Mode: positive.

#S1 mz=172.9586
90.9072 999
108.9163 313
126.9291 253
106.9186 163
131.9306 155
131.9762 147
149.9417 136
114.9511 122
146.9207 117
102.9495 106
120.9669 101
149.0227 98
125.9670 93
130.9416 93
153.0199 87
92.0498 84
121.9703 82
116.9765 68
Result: Likely inorganic or metal-containing ion. This scan alone may not settle the call. It comes off at 577 s.

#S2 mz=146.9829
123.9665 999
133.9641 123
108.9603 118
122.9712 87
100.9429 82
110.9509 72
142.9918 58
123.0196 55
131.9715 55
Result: Likely inorganic or metal-containing ion. It comes off at 577 s.

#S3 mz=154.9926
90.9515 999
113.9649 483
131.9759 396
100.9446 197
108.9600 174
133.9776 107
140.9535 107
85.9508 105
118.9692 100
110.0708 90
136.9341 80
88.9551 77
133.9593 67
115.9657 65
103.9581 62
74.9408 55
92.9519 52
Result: Likely inorganic or metal-containing ion. This scan alone may not settle the call. It comes off at 577 s.

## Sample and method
Organism or sample type: Mus musculus
Instrument: maXis
Material: ear tissue
Data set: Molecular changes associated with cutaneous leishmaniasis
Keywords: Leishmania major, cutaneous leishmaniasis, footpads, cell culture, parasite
